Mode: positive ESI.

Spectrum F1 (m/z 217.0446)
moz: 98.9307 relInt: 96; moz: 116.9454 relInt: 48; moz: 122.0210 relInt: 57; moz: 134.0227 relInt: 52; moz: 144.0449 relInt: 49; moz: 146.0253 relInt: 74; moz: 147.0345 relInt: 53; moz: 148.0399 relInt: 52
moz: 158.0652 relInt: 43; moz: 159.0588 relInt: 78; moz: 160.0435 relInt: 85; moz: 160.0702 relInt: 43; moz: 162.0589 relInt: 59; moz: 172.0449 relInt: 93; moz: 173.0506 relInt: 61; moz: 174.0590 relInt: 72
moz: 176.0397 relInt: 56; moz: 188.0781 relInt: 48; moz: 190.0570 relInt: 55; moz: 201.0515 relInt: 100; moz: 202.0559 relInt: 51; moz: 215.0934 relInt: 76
Likely inorganic or metal-containing ion. This scan alone may not settle the call. Estimated probability 0.73. Retention time: 136 s.

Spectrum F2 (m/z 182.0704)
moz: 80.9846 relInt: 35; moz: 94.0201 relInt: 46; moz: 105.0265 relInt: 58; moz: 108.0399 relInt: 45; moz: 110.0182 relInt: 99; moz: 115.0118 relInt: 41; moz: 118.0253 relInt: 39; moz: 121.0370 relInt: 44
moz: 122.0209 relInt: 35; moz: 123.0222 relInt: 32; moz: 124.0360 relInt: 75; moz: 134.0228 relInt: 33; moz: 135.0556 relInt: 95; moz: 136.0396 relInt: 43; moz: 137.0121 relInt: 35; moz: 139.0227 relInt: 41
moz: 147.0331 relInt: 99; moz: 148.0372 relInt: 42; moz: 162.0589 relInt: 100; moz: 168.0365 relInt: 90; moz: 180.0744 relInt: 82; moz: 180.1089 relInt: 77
Neutral losses: H2O + NH3 to 147.0331, C2H7N to 137.0121. No formula scored well. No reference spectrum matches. Retention time: 153 s.

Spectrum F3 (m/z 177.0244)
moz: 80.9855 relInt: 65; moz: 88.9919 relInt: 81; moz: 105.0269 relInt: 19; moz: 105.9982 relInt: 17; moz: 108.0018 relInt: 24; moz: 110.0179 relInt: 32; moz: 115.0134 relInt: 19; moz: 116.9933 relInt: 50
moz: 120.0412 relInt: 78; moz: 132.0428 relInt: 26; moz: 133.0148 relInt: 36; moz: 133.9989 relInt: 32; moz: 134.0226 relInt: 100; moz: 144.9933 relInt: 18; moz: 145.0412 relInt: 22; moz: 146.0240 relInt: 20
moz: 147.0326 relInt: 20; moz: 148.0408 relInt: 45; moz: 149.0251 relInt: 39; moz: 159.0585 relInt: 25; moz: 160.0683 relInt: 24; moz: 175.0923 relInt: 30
Likely calcium adduct ion: CaC5H12NOCl+. Estimated probability 0.59. Retention time: 156 s.

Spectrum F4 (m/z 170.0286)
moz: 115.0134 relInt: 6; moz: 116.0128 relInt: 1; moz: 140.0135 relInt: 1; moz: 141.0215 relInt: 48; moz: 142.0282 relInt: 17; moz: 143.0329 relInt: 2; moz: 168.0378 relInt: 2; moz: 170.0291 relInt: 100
Likely calcium adduct ion: CaC9H8N+. Estimated probability 0.57. Retention time: 156 s.

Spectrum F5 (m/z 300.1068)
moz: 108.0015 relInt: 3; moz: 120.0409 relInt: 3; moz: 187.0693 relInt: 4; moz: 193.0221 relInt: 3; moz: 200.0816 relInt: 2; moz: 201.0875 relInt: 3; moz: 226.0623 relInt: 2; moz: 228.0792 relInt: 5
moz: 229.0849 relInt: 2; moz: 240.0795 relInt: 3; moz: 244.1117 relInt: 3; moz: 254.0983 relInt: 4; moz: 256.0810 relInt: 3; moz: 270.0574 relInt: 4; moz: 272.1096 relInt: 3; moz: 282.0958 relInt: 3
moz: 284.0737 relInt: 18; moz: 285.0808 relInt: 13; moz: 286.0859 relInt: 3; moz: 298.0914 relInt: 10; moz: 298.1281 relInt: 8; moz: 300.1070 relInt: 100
Neutral losses: H2O to 282.0958, CO to 272.1096, C6H12O6 to 120.0409. Ranked ion formulas (unconfirmed): C11H19NNaO7+ (score 0.29, explains 56%). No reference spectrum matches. Retention time: 157 s.

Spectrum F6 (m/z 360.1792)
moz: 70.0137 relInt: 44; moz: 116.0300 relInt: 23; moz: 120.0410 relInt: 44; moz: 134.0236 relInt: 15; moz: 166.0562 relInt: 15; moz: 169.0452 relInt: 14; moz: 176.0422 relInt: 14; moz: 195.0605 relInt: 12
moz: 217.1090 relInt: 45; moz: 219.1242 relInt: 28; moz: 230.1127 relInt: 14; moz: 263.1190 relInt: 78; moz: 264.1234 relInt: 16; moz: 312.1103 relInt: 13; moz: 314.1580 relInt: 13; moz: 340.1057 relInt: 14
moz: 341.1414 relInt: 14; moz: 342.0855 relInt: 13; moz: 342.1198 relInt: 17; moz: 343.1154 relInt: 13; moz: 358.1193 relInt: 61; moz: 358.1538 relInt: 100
Likely calcium adduct ion: CaC12H31N3O5Na+. Estimated probability 0.58. Retention time: 157 s.

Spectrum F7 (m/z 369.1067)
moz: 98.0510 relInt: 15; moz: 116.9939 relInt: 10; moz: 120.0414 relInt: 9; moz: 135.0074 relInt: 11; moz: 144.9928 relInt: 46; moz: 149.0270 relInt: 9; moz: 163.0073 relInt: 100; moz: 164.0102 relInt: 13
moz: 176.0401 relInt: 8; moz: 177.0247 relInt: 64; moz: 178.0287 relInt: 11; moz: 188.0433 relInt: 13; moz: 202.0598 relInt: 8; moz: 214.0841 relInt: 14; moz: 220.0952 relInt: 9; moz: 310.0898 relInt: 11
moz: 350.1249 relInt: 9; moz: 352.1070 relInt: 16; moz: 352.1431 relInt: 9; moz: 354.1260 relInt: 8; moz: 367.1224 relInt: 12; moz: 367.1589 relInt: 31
Ranked ion formulas (unconfirmed): C17H16F3N2O4+ (score 0.08, explains 69%). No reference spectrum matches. Retention time: 164 s.

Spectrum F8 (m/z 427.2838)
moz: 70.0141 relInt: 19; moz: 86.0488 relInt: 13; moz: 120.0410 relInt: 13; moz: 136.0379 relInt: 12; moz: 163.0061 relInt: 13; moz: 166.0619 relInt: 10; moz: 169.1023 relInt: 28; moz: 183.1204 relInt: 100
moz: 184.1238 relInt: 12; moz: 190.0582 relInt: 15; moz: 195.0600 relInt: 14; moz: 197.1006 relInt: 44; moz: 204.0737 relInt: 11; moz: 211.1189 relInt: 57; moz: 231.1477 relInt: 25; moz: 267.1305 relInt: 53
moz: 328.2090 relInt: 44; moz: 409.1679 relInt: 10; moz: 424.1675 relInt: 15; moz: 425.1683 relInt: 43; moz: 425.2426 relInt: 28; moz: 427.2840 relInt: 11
Fragments with one fitting formula: 169.1023 C13H13+. No formula scored well. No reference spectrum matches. Retention time: 173 s.

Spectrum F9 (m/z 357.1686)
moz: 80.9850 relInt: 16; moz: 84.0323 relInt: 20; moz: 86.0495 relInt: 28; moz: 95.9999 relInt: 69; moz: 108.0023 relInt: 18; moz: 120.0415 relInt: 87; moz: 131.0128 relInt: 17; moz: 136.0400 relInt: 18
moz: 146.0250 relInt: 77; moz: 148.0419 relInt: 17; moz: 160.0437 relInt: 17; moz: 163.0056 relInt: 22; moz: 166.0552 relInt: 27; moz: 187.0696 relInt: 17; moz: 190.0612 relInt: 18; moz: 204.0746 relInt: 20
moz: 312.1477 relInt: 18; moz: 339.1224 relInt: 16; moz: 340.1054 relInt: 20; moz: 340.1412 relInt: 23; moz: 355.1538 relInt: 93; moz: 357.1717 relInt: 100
Neutral losses: NH3 to 340.1412, CH3NO to 312.1477. No formula scored well. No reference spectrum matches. Retention time: 176 s.

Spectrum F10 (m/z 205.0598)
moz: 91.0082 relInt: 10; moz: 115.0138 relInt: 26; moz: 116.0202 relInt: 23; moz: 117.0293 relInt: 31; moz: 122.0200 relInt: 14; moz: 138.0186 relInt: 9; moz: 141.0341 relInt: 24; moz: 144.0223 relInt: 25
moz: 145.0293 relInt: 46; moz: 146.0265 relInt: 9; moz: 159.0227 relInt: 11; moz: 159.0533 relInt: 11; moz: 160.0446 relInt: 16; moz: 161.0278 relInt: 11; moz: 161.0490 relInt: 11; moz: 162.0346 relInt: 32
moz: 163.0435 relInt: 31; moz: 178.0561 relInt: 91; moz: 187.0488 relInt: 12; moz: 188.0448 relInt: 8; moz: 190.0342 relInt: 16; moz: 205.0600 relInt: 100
Neutral losses: H2O to 187.0488, CH2O2 to 159.0533. No formula scored well. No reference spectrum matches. Retention time: 182 s.

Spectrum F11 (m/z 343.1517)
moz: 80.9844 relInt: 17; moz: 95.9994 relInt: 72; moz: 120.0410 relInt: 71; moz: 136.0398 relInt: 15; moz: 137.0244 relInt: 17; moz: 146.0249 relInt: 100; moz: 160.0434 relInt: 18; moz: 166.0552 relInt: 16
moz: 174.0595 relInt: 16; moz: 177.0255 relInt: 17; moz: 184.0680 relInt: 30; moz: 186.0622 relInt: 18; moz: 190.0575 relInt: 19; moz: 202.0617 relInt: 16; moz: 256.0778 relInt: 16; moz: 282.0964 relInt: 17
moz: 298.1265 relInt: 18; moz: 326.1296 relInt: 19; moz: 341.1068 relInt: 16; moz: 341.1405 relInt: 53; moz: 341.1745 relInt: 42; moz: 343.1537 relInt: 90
No formula scored well. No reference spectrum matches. Retention time: 188 s.

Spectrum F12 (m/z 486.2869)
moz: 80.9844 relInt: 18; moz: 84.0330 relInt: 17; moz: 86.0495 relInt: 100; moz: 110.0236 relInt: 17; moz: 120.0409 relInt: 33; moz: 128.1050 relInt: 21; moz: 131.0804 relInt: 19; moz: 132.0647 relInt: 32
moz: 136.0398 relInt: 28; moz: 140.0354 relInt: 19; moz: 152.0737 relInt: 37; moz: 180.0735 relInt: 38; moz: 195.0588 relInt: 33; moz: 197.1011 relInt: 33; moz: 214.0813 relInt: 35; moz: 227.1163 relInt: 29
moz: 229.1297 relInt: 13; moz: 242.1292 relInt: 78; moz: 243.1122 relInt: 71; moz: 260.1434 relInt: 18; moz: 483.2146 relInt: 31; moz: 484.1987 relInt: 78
Fragments with one fitting formula: 132.0647 C5H10NO3+, 131.0804 C5H11N2O2+, 110.0236 C5H4NO2+. No formula scored well. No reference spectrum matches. Retention time: 194 s.

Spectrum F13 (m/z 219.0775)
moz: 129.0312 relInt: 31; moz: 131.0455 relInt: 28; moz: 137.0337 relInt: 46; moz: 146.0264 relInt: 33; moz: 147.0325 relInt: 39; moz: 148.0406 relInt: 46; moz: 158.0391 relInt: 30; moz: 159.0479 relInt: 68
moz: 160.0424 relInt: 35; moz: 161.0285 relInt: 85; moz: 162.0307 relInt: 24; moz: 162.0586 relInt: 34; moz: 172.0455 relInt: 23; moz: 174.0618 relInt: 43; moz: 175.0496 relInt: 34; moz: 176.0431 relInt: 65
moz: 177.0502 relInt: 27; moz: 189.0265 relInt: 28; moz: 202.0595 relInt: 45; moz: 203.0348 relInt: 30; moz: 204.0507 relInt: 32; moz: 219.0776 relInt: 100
Ion formula probably C11H11N2O3+. The call may need more than this one scan. Some main peaks are unassigned, so the spectrum may be mixed. Retention time: 196 s.

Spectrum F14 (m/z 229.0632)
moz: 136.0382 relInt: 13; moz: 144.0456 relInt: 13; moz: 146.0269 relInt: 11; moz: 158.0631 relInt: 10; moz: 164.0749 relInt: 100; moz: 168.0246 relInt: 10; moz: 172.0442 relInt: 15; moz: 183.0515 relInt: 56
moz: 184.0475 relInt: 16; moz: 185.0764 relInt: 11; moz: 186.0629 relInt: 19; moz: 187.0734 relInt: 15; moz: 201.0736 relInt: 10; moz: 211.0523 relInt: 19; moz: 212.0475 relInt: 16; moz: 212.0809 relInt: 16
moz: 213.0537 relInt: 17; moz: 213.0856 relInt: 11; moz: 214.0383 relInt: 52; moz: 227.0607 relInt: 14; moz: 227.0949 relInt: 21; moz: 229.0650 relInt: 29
Ion formula probably C12H9N2O3+. This scan alone may not settle the call. Some main peaks are unassigned, so the spectrum may be mixed. Retention time: 202 s.

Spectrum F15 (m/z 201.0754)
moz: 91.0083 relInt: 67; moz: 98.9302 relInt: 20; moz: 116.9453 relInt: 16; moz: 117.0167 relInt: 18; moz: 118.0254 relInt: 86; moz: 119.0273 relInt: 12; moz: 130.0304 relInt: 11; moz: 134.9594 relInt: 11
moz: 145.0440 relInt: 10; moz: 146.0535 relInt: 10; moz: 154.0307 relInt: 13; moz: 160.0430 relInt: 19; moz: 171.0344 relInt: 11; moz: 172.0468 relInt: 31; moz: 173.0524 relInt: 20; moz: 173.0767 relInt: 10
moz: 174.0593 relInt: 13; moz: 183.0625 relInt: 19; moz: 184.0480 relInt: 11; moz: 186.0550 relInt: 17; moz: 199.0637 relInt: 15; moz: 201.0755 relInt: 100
Neutral losses: NH3 to 184.0480. No formula scored well. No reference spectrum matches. Retention time: 222 s.

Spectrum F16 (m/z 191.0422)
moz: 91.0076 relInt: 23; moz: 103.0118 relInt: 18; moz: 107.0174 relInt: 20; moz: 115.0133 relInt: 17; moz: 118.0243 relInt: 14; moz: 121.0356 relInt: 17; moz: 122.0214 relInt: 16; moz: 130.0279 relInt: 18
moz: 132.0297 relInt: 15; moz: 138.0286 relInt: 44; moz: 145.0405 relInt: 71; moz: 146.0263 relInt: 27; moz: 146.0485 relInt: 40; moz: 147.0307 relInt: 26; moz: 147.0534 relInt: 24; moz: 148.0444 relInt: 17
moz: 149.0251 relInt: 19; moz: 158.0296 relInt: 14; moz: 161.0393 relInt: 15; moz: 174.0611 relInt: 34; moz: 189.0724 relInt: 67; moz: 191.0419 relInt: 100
Likely calcium adduct ion: CaC6H15O2S+. Estimated probability 0.55. Retention time: 226 s.

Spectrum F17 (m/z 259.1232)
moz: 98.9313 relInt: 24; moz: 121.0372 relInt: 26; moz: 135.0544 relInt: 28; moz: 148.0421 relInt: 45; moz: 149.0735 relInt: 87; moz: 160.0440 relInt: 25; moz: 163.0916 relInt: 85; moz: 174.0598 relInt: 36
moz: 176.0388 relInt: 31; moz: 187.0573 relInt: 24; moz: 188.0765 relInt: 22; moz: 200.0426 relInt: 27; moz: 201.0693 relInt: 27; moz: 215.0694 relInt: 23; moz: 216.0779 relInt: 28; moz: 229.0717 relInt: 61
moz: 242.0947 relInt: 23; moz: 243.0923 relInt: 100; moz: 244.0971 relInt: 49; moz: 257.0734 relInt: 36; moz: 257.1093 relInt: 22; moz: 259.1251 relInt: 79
Neutral losses: NH3 to 242.0947. No formula scored well. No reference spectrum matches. Retention time: 228 s.

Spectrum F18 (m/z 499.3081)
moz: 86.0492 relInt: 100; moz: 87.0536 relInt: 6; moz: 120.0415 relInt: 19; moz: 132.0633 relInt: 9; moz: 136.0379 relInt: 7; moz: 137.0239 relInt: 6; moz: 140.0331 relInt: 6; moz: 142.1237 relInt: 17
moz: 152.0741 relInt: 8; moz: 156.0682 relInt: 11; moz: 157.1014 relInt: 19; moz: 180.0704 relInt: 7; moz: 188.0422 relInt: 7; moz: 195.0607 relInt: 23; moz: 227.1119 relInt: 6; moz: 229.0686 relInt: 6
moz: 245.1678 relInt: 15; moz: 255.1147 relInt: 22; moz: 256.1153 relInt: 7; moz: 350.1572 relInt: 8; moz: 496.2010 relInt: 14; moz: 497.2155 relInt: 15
Fragments with one fitting formula: 157.1014 C12H13+, 142.1237 C8H16NO+. No formula scored well. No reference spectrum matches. Retention time: 243 s.

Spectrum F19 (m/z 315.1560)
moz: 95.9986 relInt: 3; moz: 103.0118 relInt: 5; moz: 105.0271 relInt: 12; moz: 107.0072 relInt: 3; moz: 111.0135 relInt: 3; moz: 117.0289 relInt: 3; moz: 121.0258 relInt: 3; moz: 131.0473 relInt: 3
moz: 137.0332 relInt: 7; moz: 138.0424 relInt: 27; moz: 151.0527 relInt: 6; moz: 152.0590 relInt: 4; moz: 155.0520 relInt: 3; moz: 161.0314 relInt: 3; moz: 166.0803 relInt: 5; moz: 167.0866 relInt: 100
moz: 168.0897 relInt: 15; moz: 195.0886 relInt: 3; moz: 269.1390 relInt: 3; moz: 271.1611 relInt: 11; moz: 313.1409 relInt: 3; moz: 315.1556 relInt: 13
Ranked ion formulas (unconfirmed): C14H23N2O6+ (score 0.14, explains 54%). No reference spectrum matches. Retention time: 245 s.

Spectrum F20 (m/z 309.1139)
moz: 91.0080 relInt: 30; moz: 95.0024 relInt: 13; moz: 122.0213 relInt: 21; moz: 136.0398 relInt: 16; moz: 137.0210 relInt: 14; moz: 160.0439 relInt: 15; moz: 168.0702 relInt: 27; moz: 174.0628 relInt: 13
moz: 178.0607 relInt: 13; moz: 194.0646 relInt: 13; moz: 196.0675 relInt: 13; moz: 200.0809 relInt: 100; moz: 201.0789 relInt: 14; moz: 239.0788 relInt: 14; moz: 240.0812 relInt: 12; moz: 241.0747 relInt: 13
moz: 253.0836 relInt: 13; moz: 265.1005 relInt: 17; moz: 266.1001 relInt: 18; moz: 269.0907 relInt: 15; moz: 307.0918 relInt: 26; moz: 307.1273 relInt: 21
Ion formula probably C19H17O4+. This scan alone may not settle the call. Some main peaks are unassigned, so the spectrum may be mixed. Retention time: 252 s.

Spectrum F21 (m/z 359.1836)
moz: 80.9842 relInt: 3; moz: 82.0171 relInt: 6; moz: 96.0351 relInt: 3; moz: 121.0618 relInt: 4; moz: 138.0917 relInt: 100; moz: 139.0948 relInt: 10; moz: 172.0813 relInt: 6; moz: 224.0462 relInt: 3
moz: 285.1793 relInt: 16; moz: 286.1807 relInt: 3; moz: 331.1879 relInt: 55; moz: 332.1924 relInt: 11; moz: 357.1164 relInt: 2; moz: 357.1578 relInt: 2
Neutral losses: CO to 331.1879. No formula scored well. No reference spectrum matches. Retention time: 260 s.

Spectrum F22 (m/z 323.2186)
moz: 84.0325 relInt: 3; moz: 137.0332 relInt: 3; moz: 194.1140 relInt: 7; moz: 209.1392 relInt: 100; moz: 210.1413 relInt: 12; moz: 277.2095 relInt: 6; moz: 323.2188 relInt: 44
Ranked ion formulas (unconfirmed): C14H31N2O6+ (score 0.28, explains 57%). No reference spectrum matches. Retention time: 294 s.

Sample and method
Listed for the study as a whole: Paenibacillus peoriae KCTC 3763, Pseudomonas fluorescens
Acquired on: impact HD
Extract: 50% methanol in water
Time: day 1
Material: ground coffee culture extract
Project: Paenibacillus and Pseudomonas | coffee culture | MS POS
